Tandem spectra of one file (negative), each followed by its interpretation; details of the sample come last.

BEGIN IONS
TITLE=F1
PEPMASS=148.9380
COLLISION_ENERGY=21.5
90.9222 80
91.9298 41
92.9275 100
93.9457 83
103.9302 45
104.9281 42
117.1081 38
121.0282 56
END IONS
Reads as inorganic or metal-containing ion. The spectrum may be mixed. RT = 989 s

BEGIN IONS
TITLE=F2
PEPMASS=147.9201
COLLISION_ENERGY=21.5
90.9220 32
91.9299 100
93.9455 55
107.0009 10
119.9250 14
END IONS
Reads as inorganic or metal-containing ion. RT = 987 s

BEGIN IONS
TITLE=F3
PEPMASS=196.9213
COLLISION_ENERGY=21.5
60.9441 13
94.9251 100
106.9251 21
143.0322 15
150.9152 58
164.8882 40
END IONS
Reads as inorganic or metal-containing ion. A better scan would help confirm this. RT = 971 s

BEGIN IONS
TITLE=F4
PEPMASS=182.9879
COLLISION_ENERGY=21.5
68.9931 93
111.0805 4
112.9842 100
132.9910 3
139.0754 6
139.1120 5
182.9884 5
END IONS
Reads as inorganic or metal-containing ion. RT = 980 s

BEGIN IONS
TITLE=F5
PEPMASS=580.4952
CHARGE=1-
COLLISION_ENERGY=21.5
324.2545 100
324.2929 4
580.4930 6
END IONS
C35H66NO5-; most likely C35H67NO5 as [M-H]-. No structure assigned. RT = 983 s.
Chance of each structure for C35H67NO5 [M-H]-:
- 2-(9-hexadecanoyloxyheptadecanoylamino)acetic acid, CCCCCCCCCCCCCCCC(=O)OC(CCCCCCCC)CCCCCCCC(=O)NCC(=O)O, p=0.37
- CCCCCCCCCCCCCCC(CC(=O)NCC(=O)O)OC(=O)CCCCCCCCCCCCC(C)C, p=0.06
- other, p=0.57

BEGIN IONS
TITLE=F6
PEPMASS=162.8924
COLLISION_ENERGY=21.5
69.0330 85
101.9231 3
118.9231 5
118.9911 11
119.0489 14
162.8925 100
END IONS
Reads as inorganic or metal-containing ion. A better scan would help confirm this. The spectrum may be mixed. RT = 984 s

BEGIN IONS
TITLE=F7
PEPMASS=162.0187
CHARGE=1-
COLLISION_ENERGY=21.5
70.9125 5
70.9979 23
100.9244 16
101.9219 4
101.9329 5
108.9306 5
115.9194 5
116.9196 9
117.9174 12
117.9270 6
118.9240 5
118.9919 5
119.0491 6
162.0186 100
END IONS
Reads as inorganic or metal-containing ion. RT = 983 s

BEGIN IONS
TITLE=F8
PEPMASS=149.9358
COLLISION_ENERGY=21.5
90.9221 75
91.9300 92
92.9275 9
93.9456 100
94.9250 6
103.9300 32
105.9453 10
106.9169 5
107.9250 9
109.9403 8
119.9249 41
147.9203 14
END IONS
Reads as inorganic or metal-containing ion. RT = 988 s

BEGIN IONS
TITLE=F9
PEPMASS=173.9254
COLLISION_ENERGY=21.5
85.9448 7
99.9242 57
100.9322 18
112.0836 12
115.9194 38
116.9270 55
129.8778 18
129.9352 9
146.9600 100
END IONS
Reads as inorganic or metal-containing ion. RT = 969 s

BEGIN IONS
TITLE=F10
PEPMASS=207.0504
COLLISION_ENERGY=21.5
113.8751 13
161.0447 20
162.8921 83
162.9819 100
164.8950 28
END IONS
Reads as inorganic or metal-containing ion. The spectrum may be mixed. RT = 976 s

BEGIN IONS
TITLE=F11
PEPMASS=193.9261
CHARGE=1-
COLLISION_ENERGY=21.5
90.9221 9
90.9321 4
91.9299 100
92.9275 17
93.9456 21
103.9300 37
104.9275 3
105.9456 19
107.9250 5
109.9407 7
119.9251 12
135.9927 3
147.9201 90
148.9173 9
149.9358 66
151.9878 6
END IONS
Reads as inorganic or metal-containing ion. RT = 988 s

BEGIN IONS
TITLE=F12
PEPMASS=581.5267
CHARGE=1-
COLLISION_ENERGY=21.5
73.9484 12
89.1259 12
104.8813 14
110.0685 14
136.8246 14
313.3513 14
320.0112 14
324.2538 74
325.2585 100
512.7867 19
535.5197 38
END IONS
Best ion formula, uncertain: C35H69N2O4-. A better scan would help confirm this. Much of the strong signal is not assigned to this ion. RT = 980 s

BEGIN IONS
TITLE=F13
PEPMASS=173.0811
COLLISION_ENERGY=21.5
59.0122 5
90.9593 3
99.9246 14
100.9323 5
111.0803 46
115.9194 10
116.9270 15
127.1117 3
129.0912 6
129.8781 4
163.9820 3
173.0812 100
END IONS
Reads as inorganic or metal-containing ion. A better scan would help confirm this. RT = 970 s

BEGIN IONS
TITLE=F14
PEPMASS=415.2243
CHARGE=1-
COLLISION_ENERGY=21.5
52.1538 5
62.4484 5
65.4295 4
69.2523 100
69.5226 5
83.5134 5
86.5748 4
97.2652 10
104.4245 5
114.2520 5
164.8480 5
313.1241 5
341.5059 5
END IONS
Best ion formula, uncertain: C23H31N2O5-. This ion alone may not settle the call. Much of the strong signal is not assigned to this ion. RT = 971 s

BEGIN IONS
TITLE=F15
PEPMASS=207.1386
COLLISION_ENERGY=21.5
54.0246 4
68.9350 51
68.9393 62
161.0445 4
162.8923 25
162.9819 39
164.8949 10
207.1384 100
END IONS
Reads as inorganic or metal-containing ion. A better scan would help confirm this. The spectrum may be mixed. RT = 982 s

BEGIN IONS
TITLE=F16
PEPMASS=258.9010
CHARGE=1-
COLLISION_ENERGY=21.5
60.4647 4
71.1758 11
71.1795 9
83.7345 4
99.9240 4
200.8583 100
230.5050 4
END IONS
Reads as inorganic or metal-containing ion. A better scan would help confirm this. RT = 984 s

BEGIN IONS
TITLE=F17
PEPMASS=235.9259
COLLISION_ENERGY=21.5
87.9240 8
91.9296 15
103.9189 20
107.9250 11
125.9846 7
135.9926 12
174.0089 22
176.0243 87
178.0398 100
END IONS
Reads as inorganic or metal-containing ion. A better scan would help confirm this. The spectrum may be mixed. RT = 984 s

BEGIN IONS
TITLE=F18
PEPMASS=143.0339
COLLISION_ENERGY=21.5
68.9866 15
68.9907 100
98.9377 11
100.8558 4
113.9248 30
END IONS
Reads as inorganic or metal-containing ion. A better scan would help confirm this. The spectrum may be mixed. RT = 971 s

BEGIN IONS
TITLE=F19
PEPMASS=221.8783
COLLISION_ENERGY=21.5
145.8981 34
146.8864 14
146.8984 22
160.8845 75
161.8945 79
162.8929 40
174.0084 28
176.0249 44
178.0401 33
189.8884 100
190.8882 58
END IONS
Reads as inorganic or metal-containing ion. RT = 971 s

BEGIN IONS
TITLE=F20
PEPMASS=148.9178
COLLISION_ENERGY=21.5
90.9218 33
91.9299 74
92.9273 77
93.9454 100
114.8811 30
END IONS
Reads as inorganic or metal-containing ion. RT = 972 s

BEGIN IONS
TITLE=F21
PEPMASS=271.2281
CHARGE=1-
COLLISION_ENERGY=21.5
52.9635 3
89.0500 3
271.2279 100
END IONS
Best ion formula, uncertain: C16H31O3-. A better scan would help confirm this. RT = 978 s

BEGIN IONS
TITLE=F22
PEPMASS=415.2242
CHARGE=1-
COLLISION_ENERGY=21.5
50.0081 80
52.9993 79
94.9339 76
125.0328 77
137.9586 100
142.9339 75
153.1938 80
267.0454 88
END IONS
Best ion formula, uncertain: C23H31N2O5-. This ion alone may not settle the call. Much of the strong signal is not assigned to this ion. RT = 981 s

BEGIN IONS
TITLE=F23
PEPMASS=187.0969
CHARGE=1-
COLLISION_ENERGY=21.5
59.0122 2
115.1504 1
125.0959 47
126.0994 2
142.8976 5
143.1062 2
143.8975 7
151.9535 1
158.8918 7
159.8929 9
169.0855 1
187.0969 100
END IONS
Reads as inorganic or metal-containing ion. A better scan would help confirm this. RT = 974 s

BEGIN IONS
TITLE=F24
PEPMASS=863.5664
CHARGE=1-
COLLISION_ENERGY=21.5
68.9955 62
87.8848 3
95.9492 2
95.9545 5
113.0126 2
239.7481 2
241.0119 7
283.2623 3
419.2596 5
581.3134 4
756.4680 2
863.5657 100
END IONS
Best ion formula, uncertain: C45H84O13P-. RT = 983 s

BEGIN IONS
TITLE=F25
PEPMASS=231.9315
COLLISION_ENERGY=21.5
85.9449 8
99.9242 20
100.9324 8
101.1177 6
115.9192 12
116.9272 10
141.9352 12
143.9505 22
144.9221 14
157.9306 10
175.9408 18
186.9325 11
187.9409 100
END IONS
Reads as inorganic or metal-containing ion. RT = 990 s

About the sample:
Source: Solanum lycopersicum
Acquired on: Thermo Q Exactive Plus Orbitrap
Study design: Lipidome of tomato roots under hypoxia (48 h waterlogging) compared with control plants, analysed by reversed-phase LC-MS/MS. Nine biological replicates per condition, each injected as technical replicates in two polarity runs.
This injection: treatment: hypoxia (48 h waterlogging); strain: Moneymaker; extract: isopropanol/chloroform/methanol lipid extraction; method: C30 reversed phase, negative mode; material: roots
Title: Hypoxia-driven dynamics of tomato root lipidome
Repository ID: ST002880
